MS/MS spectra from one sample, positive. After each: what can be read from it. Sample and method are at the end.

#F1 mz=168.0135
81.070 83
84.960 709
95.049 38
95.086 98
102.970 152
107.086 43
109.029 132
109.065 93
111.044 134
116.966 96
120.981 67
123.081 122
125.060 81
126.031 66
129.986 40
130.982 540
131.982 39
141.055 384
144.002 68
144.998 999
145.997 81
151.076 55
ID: Not annotated. Eluted at 21 s.

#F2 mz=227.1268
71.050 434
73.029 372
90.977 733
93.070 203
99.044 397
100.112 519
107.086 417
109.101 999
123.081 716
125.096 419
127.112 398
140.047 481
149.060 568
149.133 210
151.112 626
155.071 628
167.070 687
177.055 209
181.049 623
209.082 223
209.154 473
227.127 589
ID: Tentative composition C12H19O4+. A better scan would help confirm this. Eluted at 22 s.
Structure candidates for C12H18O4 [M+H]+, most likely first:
O=C1CCC(=O)OCC2CCCCC2CO1 0.10
CC(=O)OC(CC1C(C=O)C1(C)C)C(C)=O 0.04
not listed 0.86
Fragment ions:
71.050 C4H7O+
73.029 C3H5O2+
93.070 C7H9+
99.044 C5H7O2+
107.086 C8H11+
109.101 C8H13+
123.081 C8H11O+
125.096 C8H13O+
127.112 C8H15O+
140.047 C7H8O3+•
149.060 C9H9O2+
149.133 C11H17+
151.112 C10H15O+
155.071 C8H11O3+
167.070 C9H11O3+
227.127 precursor

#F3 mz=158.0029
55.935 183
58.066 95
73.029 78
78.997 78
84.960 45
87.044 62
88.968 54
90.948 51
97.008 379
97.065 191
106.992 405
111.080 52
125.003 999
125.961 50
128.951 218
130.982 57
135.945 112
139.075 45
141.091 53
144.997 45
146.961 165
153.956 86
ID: Unassigned. Eluted at 22 s.

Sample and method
Acquired on: Q Exactive
This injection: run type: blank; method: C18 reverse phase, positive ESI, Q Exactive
